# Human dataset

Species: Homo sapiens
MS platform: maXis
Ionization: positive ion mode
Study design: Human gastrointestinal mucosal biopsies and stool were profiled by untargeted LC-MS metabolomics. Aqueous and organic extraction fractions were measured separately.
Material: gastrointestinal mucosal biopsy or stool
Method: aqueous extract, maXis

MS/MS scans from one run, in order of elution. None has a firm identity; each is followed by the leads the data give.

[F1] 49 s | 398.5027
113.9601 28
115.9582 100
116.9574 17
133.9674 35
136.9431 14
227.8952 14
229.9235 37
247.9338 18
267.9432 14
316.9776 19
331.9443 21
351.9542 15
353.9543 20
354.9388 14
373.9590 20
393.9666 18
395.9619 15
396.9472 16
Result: Reads as inorganic or metal-containing ion. A better scan would help confirm this.

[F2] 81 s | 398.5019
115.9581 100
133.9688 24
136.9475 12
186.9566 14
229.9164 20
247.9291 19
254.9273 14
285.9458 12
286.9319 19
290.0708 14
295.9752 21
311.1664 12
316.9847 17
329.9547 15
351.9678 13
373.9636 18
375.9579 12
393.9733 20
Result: Reads as inorganic or metal-containing ion. A better scan would help confirm this.

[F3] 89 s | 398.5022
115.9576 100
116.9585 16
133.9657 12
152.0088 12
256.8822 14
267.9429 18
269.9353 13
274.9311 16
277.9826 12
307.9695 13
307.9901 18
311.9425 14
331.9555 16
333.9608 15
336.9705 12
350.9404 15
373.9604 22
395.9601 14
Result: Reads as inorganic or metal-containing ion. A better scan would help confirm this.

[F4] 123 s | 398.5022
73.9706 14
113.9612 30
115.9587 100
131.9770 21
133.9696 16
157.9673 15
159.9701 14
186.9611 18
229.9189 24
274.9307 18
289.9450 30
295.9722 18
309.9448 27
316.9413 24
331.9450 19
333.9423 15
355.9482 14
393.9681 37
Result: Reads as inorganic or metal-containing ion. A better scan would help confirm this.

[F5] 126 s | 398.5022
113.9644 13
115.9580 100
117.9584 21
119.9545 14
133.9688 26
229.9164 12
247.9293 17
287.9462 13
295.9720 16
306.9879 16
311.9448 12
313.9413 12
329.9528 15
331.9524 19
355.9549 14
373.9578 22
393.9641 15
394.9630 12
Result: Reads as inorganic or metal-containing ion. A better scan would help confirm this.

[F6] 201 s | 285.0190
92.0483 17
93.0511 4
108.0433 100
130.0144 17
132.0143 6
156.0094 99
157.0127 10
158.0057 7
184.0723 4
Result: Likely Sulfachloropyridazine, Nc1ccc(S(=O)(=O)Nc2ccc(Cl)nn2)cc1 (C10H9ClN4O2S, [M+H]+). Likely class: Benzene and substituted derivatives.
Assigned peaks: 108.0433 = C6H6NO+ (C4H4ClN3OS lost); 92.0483 = C6H6N+ (C4H4ClN3O2S lost)
Possible structures for C10H9ClN4O2S [M+H]+ (probability): Sulfachloropyridazine, Nc1ccc(S(=O)(=O)Nc2ccc(Cl)nn2)cc1: 0.77; Sulfaclozine, Nc1ccc(S(=O)(=O)Nc2cncc(Cl)n2)cc1: 0.04; not listed: 0.19

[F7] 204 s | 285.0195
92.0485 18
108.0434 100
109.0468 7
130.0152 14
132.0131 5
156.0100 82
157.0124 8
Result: Likely Sulfachloropyridazine, Nc1ccc(S(=O)(=O)Nc2ccc(Cl)nn2)cc1 (C10H9ClN4O2S, [M+H]+).
Assigned peaks: 156.0100 = C6H6NO2S+ (C4H4ClN3 lost); 130.0152 = C4H5ClN3+ (C6H5NO2S lost); 108.0434 = C6H6NO+ (C4H4ClN3OS lost); 92.0485 = C6H6N+ (C4H4ClN3O2S lost)
Possible structures for C10H9ClN4O2S [M+H]+ (probability): Sulfachloropyridazine, Nc1ccc(S(=O)(=O)Nc2ccc(Cl)nn2)cc1: 0.78; Sulfaclozine, Nc1ccc(S(=O)(=O)Nc2cncc(Cl)n2)cc1: 0.04; not listed: 0.18

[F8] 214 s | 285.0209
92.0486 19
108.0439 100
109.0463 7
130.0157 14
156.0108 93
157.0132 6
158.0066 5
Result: Likely Sulfachloropyridazine, Nc1ccc(S(=O)(=O)Nc2ccc(Cl)nn2)cc1 (C10H9ClN4O2S, [M+H]+).
Assigned peaks: 156.0108 = C6H6NO2S+ (C4H4ClN3 lost); 130.0157 = C4H5ClN3+ (C6H5NO2S lost); 108.0439 = C6H6NO+ (C4H4ClN3OS lost); 92.0486 = C6H6N+ (C4H4ClN3O2S lost)
Possible structures for C10H9ClN4O2S [M+H]+ (probability): Sulfachloropyridazine, Nc1ccc(S(=O)(=O)Nc2ccc(Cl)nn2)cc1: 0.78; Sulfaclozine, Nc1ccc(S(=O)(=O)Nc2cncc(Cl)n2)cc1: 0.04; not listed: 0.18

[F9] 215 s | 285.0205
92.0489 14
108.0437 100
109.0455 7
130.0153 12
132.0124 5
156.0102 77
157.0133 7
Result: Likely Sulfachloropyridazine, Nc1ccc(S(=O)(=O)Nc2ccc(Cl)nn2)cc1 (C10H9ClN4O2S, [M+H]+). Likely class: Benzene and substituted derivatives.
Assigned peaks: 156.0102 = C6H6NO2S+ (C4H4ClN3 lost); 132.0124 = C4H6NO2S+ (C6H4ClN3 lost); 130.0153 = C4H5ClN3+ (C6H5NO2S lost); 108.0437 = C6H6NO+ (C4H4ClN3OS lost); 92.0489 = C6H6N+ (C4H4ClN3O2S lost)
Possible structures for C10H9ClN4O2S [M+H]+ (probability): Sulfachloropyridazine, Nc1ccc(S(=O)(=O)Nc2ccc(Cl)nn2)cc1: 0.78; Sulfaclozine, Nc1ccc(S(=O)(=O)Nc2cncc(Cl)n2)cc1: 0.04; not listed: 0.18

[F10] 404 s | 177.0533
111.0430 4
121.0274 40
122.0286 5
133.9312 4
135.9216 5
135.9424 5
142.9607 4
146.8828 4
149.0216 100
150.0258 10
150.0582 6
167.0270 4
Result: Ion formula C10H9O3+; adduct and structure open. A better scan would help confirm this.
Assigned peaks: 149.0216 = C8H5O3+ (C2H4 lost); 121.0274 = C7H5O2+ (C3H4O lost); 111.0430 = C6H7O2+ (C4H2O lost)
Possible structures for C10H10O4 [M+H-H2O]+ (probability): Monoethyl phthalate, CCOC(=O)c1ccccc1C(=O)O: 0.32; not listed: 0.68

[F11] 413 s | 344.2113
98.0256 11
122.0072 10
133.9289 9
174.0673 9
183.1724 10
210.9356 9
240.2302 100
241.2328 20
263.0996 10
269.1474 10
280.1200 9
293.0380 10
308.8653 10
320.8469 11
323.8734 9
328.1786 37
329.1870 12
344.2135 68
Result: Ion formula probably C23H26N3+. A better scan would help confirm this. Some main peaks are unassigned, so the spectrum may be mixed.

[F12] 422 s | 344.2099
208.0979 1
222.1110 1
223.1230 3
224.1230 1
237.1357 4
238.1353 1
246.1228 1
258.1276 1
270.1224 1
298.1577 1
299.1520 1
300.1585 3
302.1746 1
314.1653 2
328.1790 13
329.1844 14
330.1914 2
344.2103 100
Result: Ion formula probably C23H26N3+. A better scan would help confirm this.

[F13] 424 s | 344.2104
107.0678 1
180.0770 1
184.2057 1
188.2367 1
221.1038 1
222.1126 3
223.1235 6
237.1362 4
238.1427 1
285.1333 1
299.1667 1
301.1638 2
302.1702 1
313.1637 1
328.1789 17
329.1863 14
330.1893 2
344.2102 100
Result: Ion C23H26N3+, likely [M+H]+ of C23H25N3; structure open.
Assigned peaks: 344.2102 = precursor; 328.1789 = C22H22N3+ (CH4 lost); 237.1362 = C16H17N2+ (C7H9N lost); 223.1235 = C15H15N2+ (C8H11N lost)
Possible structures for C23H25N3 [M+H]+ (probability): Methyl violet 2B free base, CN(C)c1ccc(C(=C2C=CC(=N)C=C2)c2ccc(N(C)C)cc2)cc1: 0.48; CN(C)c1ccc(C(=Nc2ccccc2)c2ccc(N(C)C)cc2)cc1: 0.06; not listed: 0.46

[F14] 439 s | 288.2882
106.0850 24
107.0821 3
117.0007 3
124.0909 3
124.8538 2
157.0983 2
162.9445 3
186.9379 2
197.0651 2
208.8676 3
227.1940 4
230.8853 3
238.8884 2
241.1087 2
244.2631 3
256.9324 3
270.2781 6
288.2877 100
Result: Ion formula probably C17H38NO2+.

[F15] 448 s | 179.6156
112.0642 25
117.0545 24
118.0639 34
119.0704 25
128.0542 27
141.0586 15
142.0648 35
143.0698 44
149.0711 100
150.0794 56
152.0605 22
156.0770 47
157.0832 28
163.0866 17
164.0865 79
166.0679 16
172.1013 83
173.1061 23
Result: No confident formula. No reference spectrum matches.

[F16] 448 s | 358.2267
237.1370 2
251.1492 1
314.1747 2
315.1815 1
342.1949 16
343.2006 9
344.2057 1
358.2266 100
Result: Ion C24H28N3+, likely [M]+ of C24H28N3; structure open. Likely class: Benzene and substituted derivatives.
Assigned peaks: 358.2266 = precursor; 342.1949 = C23H24N3+ (CH4 lost); 237.1370 = C16H17N2+ (C8H11N lost)
Possible structures for C24H28N3 [M]+ (probability): CNc1ccc(C(=C2C=CC(=[N+](C)C)C=C2)c2ccc(N(C)C)cc2)cc1: 0.58; not listed: 0.42

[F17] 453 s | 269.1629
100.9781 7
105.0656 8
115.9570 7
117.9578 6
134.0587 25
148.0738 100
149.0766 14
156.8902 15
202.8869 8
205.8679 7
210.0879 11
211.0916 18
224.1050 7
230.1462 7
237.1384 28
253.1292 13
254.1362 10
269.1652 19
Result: Ion C17H21N2O+, likely [M+H]+ of C17H20N2O; structure open. Some main peaks are unassigned, so the spectrum may be mixed.

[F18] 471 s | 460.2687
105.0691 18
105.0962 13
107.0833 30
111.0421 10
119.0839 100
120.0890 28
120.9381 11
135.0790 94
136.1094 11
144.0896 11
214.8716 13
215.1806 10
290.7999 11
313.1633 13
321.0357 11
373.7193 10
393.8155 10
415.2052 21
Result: Ion formula C26H38NO6+; adduct and structure open. A better scan would help confirm this.
Assigned peaks: 313.1633 = C16H25O6+ (C10H13N lost); 215.1806 = C16H23+; 135.0790 = C9H11O+; 119.0839 = C9H11+; 105.0691 = C8H9+

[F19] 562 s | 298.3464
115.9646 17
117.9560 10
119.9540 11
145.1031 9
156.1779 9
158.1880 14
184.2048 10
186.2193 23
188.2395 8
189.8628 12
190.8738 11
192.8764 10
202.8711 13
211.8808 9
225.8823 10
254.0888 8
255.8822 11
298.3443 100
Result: Ion formula probably C20H44N+. Some main peaks are unassigned, so the spectrum may be mixed.

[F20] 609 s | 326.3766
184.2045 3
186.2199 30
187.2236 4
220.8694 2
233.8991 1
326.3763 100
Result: Tentatively Didecyl-dimethylammonium, CCCCCCCCCC[N+](C)(C)CCCCCCCCCC or a related isomer (C22H48N, [M]+). Likely class: Organonitrogen compounds. A better scan would help confirm this.
Assigned peaks: 326.3763 = precursor; 186.2199 = C12H28N+ (C10H20 lost); 184.2045 = C12H26N+ (C10H22 lost)
Possible structures for C22H48N [M]+ (probability): Didecyl-dimethylammonium, CCCCCCCCCC[N+](C)(C)CCCCCCCCCC: 0.54; not listed: 0.46

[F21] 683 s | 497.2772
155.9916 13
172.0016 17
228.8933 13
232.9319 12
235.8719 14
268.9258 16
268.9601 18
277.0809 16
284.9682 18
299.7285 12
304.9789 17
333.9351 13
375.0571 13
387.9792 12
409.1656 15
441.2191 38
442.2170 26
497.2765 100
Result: Ion formula C28H43NaO4P+; adduct and structure open. This ion alone may not settle the call. Some main peaks are unassigned, so the spectrum may be mixed.

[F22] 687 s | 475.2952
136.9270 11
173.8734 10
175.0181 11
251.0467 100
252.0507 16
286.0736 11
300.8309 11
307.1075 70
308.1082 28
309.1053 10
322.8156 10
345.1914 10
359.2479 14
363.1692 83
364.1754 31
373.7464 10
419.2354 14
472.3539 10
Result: Ion formula probably C28H44O4P+. Likely class: Organic phosphoric acids and derivatives.
Assigned peaks: 419.2354 = C24H36O4P+ (C4H8 lost); 363.1692 = C20H28O4P+ (C8H16 lost); 307.1075 = C16H20O4P+ (C12H24 lost)
Possible structures for C28H43O4P [M+H]+ (probability): CC(C)(C)CC(C)(C)c1ccc(OP(=O)(O)Oc2ccc(C(C)(C)CC(C)(C)C)cc2)cc1: 0.21; bis(4-tert-butylphenyl) 2-ethylhexyl phosphate, CCCCC(CC)COP(=O)(Oc1ccc(C(C)(C)C)cc1)Oc1ccc(C(C)(C)C)cc1: 0.18; bis(2,4-ditert-butylphenyl) hydrogen phosphate, CC(C)(C)c1ccc(OP(=O)(O)Oc2ccc(C(C)(C)C)cc2C(C)(C)C)c(C(C)(C)C)c1: 0.05; bis(4-octylphenyl) hydrogen phosphate, CCCCCCCCc1ccc(OP(=O)(O)Oc2ccc(CCCCCCCC)cc2)cc1: 0.05; not listed: 0.51

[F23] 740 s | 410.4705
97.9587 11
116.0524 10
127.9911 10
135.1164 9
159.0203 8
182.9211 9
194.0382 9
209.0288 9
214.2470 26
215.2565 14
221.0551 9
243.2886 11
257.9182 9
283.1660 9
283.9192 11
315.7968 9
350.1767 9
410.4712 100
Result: Ion formula probably C28H60N+. A better scan would help confirm this.

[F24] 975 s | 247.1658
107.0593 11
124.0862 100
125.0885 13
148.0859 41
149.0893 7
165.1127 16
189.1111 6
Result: Ion formula probably C12H19N6+.
Assigned peaks: 165.1127 = C8H13N4+ (C4H6N2 lost); 148.0859 = C8H10N3+ (C4H9N3 lost); 124.0862 = C6H10N3+ (C6H9N3 lost); 107.0593 = C6H7N2+ (C6H12N4 lost)

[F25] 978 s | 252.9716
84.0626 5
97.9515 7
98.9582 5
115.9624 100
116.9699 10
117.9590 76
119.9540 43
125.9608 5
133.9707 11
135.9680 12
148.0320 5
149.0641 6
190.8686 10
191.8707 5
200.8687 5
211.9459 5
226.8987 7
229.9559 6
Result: Reads as inorganic or metal-containing ion.
